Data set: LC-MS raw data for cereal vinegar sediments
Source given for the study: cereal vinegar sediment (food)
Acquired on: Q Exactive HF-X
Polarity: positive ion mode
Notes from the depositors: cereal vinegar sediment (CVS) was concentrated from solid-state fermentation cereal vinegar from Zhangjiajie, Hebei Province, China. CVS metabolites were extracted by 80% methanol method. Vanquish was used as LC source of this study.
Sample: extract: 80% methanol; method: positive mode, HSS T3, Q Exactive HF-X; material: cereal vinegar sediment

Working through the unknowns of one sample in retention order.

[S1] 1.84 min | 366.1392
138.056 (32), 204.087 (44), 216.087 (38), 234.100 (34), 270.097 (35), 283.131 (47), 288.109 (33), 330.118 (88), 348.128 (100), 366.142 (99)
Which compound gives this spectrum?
Composition C14H24NO10+; not identified further.
Peaks: 366.142 = C14H24NO10+ (precursor); 288.109 = C12H18NO7+ (C2H6O3 lost); 216.087 = C9H14NO5+; 204.087 = C8H14NO5+; 138.056 = C7H8NO2+

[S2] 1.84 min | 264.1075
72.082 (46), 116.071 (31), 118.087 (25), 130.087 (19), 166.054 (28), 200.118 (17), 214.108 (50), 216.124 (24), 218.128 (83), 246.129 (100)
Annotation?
Ion C10H18NO7+, likely [M+H]+ of C10H17NO7; structure open.

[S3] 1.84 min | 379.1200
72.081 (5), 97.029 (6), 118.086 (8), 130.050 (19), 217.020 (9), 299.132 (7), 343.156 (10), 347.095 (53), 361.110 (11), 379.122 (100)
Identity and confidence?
Neutral losses: H2O to 361.110, CH4O to 347.095. Small ions: 130.050 C5H8NO3+, 118.086 C5H12NO2+, 97.029 C5H5O2+, 72.081 C4H10N+.

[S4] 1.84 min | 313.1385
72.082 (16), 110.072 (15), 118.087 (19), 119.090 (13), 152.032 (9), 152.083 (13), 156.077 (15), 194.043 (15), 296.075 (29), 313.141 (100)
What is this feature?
Tentative composition C14H21N2O6+. May be an in-source fragment.

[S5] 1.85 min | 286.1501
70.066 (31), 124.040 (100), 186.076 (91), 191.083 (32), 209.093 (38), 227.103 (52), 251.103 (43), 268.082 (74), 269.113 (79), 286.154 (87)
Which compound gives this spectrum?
Small ions: 70.066 C4H8N+.

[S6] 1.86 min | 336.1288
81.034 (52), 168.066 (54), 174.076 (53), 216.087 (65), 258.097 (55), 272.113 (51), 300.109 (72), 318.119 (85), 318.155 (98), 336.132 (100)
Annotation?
Composition C13H22NO9+; not identified further.
Peaks: 336.132 = C13H22NO9+ (precursor); 318.119 = C13H20NO8+ (H2O lost); 300.109 = C13H18NO7+ (2 H2O lost); 272.113 = C12H18NO6+ (CH2O2 + H2O lost); 216.087 = C9H14NO5+; 174.076 = C7H12NO4+; 168.066 = C8H10NO3+; 81.034 = C5H5O+

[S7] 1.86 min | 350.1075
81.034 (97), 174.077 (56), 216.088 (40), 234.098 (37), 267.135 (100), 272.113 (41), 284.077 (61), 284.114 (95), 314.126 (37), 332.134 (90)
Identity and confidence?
Neutral losses: C6H8O6 to 174.077. Small ions: 174.077 C7H12NO4+, 81.034 C5H5O+.

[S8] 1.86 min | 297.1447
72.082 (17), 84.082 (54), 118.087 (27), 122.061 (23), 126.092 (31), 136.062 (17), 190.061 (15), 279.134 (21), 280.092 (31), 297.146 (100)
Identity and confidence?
Tentative composition C14H21N2O5+. The call may need more than this one scan.
Peaks: 297.146 = C14H21N2O5+ (precursor); 126.092 = C7H12NO+; 122.061 = C7H8NO+; 118.087 = C5H12NO2+; 84.082 = C5H10N+; 72.082 = C4H10N+

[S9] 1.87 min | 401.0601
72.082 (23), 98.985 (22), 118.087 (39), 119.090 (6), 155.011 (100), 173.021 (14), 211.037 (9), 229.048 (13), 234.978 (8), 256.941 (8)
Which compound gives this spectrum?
[M+H]+ of C9H22O13P2; a weak lead is bis(glycerophospho)glycerol, O=P(O)(OCC(O)CO)OCC(O)COP(=O)(O)OCC(O)CO or something close to it.
Peaks: 234.978 = C3H9O8P2+; 229.048 = C6H14O7P+; 211.037 = C6H12O6P+; 173.021 = C3H10O6P+; 155.011 = C3H8O5P+; 98.985 = H4O4P+
Candidates for C9H22O13P2 [M+H]+, with the chance of each: bis(glycerophospho)glycerol, O=P(O)(OCC(O)CO)OCC(O)COP(=O)(O)OCC(O)CO: 39%; O=P(O)(OCC(O)CO)OP(=O)(OCC(O)CO)OCC(O)CO: 11%; O=P(O)(O)OCC(O)COP(=O)(O)OCC(O)COCC(O)CO (in silico): 3%; not listed: 47%

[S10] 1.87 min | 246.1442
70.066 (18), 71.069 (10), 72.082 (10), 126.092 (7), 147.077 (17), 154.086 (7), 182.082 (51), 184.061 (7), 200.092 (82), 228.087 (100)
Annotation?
Tentative composition C10H20N3O4+.
Peaks: 200.092 = C9H14NO4+ (CH6N2 lost); 182.082 = C9H12NO3+ (CH8N2O lost); 154.086 = C8H12NO2+ (C2H8N2O2 lost); 147.077 = C5H11N2O3+ (C5H9NO lost); 126.092 = C7H12NO+; 72.082 = C4H10N+; 70.066 = C4H8N+
Candidates for C10H19N3O4 [M+H]+, with the chance of each: H-Val-Gln-OH, CC(C)C(N)C(=O)NC(CCC(N)=O)C(=O)O: 10%; not listed: 90%

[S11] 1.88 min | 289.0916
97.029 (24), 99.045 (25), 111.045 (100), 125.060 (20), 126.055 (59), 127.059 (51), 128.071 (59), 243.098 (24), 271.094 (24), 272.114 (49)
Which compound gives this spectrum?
Small ions: 128.071 C6H10NO2+, 126.055 C6H8NO2+, 125.060 C7H9O2+, 111.045 C6H7O2+, 99.045 C5H7O2+, 97.029 C5H5O2+.

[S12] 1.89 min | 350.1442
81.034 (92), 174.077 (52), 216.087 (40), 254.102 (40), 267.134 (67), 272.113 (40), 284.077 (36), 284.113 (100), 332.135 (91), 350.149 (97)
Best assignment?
Neutral losses: H2O to 332.135. Small ions: 81.034 C5H5O+.

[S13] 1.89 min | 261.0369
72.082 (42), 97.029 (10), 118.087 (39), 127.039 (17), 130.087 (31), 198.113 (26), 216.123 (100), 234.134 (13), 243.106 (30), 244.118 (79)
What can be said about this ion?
Tentative composition C6H14O9P+. Some main peaks are unassigned, so the spectrum may be mixed.

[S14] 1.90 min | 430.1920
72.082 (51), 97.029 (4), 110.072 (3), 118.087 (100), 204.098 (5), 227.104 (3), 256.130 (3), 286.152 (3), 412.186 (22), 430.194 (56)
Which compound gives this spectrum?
Tentative composition C16H32NO12+. This ion alone may not settle the call.
Peaks: 430.194 = C16H32NO12+ (precursor); 118.087 = C5H12NO2+; 97.029 = C5H5O2+; 72.082 = C4H10N+

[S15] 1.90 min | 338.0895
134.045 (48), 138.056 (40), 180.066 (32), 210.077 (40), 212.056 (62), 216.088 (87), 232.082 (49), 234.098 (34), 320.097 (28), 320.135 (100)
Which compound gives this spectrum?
Small ions: 138.056 C7H8NO2+.
